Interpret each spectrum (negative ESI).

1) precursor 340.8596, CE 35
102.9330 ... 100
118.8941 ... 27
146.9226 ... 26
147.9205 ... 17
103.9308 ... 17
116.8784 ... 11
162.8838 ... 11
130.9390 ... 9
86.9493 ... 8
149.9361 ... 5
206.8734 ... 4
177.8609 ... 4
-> Reads as inorganic or metal-containing ion. Retention 782 s.

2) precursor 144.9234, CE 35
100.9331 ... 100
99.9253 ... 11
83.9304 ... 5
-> Reads as inorganic or metal-containing ion. Retention 778 s.

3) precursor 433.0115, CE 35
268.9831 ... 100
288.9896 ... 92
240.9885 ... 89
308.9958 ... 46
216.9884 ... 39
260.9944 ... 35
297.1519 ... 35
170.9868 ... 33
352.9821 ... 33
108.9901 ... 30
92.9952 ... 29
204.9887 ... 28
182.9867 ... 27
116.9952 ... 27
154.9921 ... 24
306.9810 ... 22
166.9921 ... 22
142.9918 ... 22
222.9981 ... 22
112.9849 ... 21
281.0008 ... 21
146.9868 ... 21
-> Reads as metal adduct ion. Retention 757 s.

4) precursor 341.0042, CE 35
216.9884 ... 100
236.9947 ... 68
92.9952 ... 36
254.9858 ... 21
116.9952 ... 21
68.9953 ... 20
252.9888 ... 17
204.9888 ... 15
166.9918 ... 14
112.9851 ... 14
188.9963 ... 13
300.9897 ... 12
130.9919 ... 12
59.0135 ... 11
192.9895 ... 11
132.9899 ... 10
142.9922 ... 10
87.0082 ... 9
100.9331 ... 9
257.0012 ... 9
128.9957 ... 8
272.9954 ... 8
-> Reads as inorganic or metal-containing ion. This scan alone may not settle the call. Retention 770 s.

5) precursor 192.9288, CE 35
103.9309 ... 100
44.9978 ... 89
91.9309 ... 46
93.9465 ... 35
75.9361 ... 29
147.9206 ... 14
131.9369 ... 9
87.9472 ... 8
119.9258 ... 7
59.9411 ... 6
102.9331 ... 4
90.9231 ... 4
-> Reads as inorganic or metal-containing ion. Retention 779 s.

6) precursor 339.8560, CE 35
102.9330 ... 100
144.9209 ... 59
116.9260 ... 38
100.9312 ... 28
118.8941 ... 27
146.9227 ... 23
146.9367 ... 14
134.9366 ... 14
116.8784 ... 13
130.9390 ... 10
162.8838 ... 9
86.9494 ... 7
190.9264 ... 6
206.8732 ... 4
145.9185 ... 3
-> Reads as inorganic or metal-containing ion. Retention 782 s.

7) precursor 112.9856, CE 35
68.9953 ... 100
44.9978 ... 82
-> [M-H]- of C2HF3O2, probably Trifluoroacetic acid, O=C(O)C(F)(F)F. Retention 774 s.
Annotated peaks: m/z 68.9953 CF3- (loss of CO2)
Structure candidates for C2HF3O2 [M-H]-, most likely first: Trifluoroacetic acid, O=C(O)C(F)(F)F, p=0.81; not listed, p=0.19

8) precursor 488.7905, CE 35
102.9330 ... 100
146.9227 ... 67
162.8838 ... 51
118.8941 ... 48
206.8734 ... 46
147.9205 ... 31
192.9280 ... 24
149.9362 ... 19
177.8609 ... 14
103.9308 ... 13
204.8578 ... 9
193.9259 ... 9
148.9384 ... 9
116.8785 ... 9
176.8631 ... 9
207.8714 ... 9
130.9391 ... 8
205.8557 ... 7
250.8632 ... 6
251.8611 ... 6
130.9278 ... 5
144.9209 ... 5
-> Reads as inorganic or metal-containing ion. Retention 779 s.

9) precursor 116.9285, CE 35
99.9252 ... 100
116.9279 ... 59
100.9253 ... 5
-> Reads as inorganic or metal-containing ion. This scan alone may not settle the call. Retention 775 s.

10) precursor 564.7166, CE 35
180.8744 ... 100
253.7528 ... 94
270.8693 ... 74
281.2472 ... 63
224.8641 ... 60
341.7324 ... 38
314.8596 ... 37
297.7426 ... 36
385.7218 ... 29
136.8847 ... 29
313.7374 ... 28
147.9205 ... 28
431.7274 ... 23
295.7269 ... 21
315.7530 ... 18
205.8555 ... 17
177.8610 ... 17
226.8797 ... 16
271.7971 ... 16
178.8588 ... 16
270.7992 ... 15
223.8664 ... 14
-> Reads as inorganic or metal-containing ion. Retention 781 s.

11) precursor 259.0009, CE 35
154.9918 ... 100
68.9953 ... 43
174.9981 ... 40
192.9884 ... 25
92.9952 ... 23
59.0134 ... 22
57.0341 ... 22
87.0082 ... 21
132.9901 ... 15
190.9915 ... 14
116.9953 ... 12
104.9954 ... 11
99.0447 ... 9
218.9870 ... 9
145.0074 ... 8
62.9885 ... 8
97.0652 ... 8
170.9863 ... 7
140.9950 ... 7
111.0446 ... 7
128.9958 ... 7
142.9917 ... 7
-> No formula scored well. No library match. Retention 731 s.

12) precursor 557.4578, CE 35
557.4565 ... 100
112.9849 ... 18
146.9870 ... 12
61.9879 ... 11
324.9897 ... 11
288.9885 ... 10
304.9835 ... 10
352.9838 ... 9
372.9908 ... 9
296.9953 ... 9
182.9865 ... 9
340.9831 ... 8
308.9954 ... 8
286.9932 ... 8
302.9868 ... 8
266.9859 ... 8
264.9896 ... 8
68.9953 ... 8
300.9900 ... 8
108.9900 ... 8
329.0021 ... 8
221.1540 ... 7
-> Composition C36H61O4-; not identified further. This scan alone may not settle the call. The spectrum may be mixed. Retention 769 s.

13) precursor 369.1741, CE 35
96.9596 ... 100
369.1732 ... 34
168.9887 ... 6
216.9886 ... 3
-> [M-H]- of C19H30O5S; best candidate, uncertain: epiandrosterone sulfate, CC12CCC3C(CCC4CC(OS(=O)(=O)O)CCC43C)C1CCC2=O. This scan alone may not settle the call. Retention 775 s.
Annotated peaks: m/z 96.9596 HO4S-; m/z 369.1732 C19H29O5S- (precursor)
Structure candidates for C19H30O5S [M-H]-, most likely first: epiandrosterone sulfate, CC12CCC3C(CCC4CC(OS(=O)(=O)O)CCC43C)C1CCC2=O, p=0.60; 4-androsten-3beta,17beta-diol 17-sulfate, CC12CCC(O)C=C1CCC1C2CCC2(C)C(OS(=O)(=O)O)CCC12, p=0.06; CC12CCCCC1=CCC1C2CCC2(C(O)OS(=O)(=O)O)CCCC12, p=0.05; not listed, p=0.29

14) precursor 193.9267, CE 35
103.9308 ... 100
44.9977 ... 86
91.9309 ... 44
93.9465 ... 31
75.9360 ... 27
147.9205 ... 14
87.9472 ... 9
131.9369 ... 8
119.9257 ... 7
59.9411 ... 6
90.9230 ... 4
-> Reads as inorganic or metal-containing ion. Retention 783 s.

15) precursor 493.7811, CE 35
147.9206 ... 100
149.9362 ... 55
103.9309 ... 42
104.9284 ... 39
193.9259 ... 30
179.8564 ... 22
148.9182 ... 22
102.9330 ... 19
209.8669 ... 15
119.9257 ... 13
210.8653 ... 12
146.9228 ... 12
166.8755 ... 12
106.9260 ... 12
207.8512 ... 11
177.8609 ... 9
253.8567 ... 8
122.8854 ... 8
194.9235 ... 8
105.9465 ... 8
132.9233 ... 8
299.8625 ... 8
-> Reads as inorganic or metal-containing ion. Retention 780 s.

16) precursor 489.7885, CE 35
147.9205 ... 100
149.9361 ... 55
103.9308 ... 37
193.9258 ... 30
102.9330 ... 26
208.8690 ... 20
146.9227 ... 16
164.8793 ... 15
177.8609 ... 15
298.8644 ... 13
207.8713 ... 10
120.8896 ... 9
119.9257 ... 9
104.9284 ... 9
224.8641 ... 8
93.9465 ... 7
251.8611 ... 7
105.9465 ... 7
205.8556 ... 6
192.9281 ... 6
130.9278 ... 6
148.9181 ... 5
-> Reads as inorganic or metal-containing ion. Retention 783 s.

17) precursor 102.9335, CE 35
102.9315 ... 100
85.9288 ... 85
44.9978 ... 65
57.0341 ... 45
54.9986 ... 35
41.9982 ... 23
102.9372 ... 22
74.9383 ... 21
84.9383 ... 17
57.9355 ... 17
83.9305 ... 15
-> Precursor loses CO to 74.9383. No formula scored well. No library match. Retention 778 s.

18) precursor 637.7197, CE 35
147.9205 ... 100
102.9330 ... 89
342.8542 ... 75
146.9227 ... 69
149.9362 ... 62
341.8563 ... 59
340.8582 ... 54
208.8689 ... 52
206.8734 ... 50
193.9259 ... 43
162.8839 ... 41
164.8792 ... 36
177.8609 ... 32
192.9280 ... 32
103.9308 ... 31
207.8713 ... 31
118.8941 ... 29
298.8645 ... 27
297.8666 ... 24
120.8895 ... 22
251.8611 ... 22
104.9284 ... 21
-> Reads as inorganic or metal-containing ion. Retention 779 s.

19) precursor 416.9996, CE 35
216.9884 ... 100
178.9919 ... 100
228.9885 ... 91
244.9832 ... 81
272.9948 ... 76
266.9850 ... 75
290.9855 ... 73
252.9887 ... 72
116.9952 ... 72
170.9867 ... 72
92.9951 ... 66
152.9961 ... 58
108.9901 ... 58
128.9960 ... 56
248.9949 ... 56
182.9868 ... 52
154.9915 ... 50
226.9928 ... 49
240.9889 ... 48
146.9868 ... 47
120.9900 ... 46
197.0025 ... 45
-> Reads as metal adduct ion. The spectrum may be mixed. Retention 744 s.

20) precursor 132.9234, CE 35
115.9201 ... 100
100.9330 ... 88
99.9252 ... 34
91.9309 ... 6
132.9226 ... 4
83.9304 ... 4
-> Reads as inorganic or metal-containing ion. Retention 779 s.

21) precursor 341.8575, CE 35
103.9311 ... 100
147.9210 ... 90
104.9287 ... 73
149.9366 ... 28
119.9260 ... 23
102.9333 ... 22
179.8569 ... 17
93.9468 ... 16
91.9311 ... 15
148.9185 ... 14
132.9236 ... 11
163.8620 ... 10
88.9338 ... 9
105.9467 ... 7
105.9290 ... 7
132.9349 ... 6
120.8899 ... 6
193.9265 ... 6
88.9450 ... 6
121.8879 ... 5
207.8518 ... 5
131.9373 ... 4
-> Reads as inorganic or metal-containing ion. Retention 779 s.

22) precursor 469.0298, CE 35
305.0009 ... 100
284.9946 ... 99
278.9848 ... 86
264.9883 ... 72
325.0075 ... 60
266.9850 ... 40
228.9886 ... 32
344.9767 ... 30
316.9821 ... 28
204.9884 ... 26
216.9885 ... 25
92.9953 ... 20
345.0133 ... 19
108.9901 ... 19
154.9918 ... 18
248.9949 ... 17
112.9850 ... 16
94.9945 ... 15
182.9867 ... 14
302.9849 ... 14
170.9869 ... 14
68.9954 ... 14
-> Reads as metal adduct ion. The spectrum may be mixed. Retention 735 s.

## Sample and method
Source: Homo sapiens
Mass spectrometer: Thermo Orbitrap Fusion Lumos Tribrid
Preparation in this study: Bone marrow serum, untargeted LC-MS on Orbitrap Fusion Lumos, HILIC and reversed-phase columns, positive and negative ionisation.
Time: day 28 after CAR T infusion
Material: bone marrow serum
Clinical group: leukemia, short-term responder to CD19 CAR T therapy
Method: reversed-phase negative
Treatment: CD19 CAR T cell therapy
Data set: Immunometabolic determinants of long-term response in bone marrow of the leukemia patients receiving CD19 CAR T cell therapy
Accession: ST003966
